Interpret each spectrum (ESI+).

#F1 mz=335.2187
95.0855   29 (C7H11+) | 107.0854   30 (C8H11+) | 121.1011   42 (C9H13+) | 157.1012   33 (C12H13+ (C6H19NaO4 lost)) | 159.1169   41 (C12H15+ (C6H17NaO4 lost)) | 209.1323   28 | 211.1478   42 (C16H19+ (C2H13NaO4 lost)) | 213.1636   78 (C16H21+ (C2H11NaO4 lost)) | 223.1479   41 | 225.1635   28 (C17H21+ (CH11NaO4 lost)) | 227.1433   30 | 267.2105   36 | 279.2100   26 | 319.2415   100
Interpretation: Ion C18H32NaO4+, likely [M+Na]+ of C18H32O4; structure open. A better scan would help confirm this. It comes off at 348 s.

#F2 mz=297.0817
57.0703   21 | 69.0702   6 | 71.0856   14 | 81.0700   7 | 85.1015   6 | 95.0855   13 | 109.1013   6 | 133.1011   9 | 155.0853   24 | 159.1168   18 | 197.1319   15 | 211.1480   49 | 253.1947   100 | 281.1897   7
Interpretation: Small ions: 95.0855 C7H11+, 85.1015 C6H13+, 81.0700 C6H9+, 71.0856 C5H11+, 69.0702 C5H9+, 57.0703 C4H9+. It comes off at 354 s.

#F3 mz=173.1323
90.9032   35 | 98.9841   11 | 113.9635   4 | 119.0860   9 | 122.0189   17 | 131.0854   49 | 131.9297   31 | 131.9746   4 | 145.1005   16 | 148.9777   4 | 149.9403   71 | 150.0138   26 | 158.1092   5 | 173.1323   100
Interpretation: Ion formula probably C13H17+. Some main peaks are unassigned, so the spectrum may be mixed. It comes off at 351 s.

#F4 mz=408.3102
95.0854   5 (C7H11+) | 107.0853   6 (C8H11+) | 121.1009   7 (C9H13+) | 133.1010   5 (C10H13+) | 147.1166   6 (C11H15+) | 159.1170   5 (C12H15+) | 213.1634   8 (C16H21+ (C8H21NO4 lost)) | 243.2105   9 (C18H27+ (C6H15NO4 lost)) | 319.2415   11 (C24H31+ (H11NO4 lost)) | 337.2520   48 (C24H33O+ (H9NO3 lost)) | 338.2560   5 | 355.2629   100 (C24H35O2+ (2 H2O + NH3 lost)) | 356.2661   12 | 373.2733   29 (C24H37O3+ (H2O + NH3 lost))
Interpretation: Tentatively 7alpha-hydroxy-3-oxo-5beta-cholan-24-oate, CC(CCC(=O)O)C1CCC2C3C(O)CC4CC(=O)CCC4(C)C3CCC12C or a related isomer (C24H38O4, [M+NH4]+). Likely class: Steroids and steroid derivatives. It comes off at 348 s.
Ranked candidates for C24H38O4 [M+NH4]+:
Apocholic acid, CC(CCC(=O)O)C1CCC2=C3CCC4CC(O)CCC4(C)C3CC(O)C21C, p=0.30
7alpha-hydroxy-3-oxo-5beta-cholan-24-oate, CC(CCC(=O)O)C1CCC2C3C(O)CC4CC(=O)CCC4(C)C3CCC12C, p=0.12
something else, p=0.58

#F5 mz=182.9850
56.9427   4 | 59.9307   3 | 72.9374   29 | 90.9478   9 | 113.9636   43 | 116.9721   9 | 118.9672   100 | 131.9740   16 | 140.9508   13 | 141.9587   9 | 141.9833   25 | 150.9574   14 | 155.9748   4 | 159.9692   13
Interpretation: Reads as inorganic or metal-containing ion. It comes off at 352 s.

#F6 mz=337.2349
67.0546   10 (C5H7+) | 69.0700   10 (C5H9+) | 81.0701   18 (C6H9+) | 91.0396   4 (C3H7O3+) | 93.0696   9 (C7H9+) | 95.0855   10 (C7H11+) | 95.1219   4 | 109.1011   6 (C8H13+) | 209.1325   29 | 227.1426   7 | 319.2407   7 | 337.2350   100 (C18H34NaO4+ (precursor))
Interpretation: Ion C18H34NaO4+, likely [M+Na]+ of C18H34O4; structure open. A better scan would help confirm this. It comes off at 354 s.

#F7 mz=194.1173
58.0656   16 (C3H8N+ (C8H8O2 lost)) | 70.9421   4 | 71.9521   18 | 95.0852   5 (C7H11+ (C4H5NO2 lost)) | 111.9683   25 | 112.9666   5 | 112.9786   8 | 129.9788   10 | 130.9663   4 | 130.9887   9 | 135.0439   66 (C8H7O2+ (C3H9N lost)) | 148.9767   6 | 175.1483   5 | 194.1174   100 (C11H16NO2+ (precursor))
Interpretation: Ion C11H16NO2+, likely [M]+ of C11H16NO2; structure open. It comes off at 351 s.
Ranked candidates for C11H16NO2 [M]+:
(4-carboxyphenyl)methyl-trimethylazanium, C[N+](C)(C)Cc1ccc(C(=O)O)cc1, p=0.48
(3-carboxyphenyl)methyl-trimethylazanium, C[N+](C)(C)Cc1cccc(C(=O)O)c1, p=0.03
something else, p=0.49

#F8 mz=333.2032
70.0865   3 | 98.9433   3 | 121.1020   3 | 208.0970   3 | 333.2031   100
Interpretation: Ion formula probably C18H30NaO4+. A better scan would help confirm this. It comes off at 355 s.

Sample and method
Species: Mus musculus
MS platform: Q Exactive
Material: stool
Strain: C57BL/6N
Time: surgery
Method: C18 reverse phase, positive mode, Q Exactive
Extract: methanol-water (1:1)
Latitude and longitude as deposited: 42.06 N, 87.67 W
Treatment: BBS (control)
Sleep: ad libitum
Data set: ONR Primary - Stool
Repository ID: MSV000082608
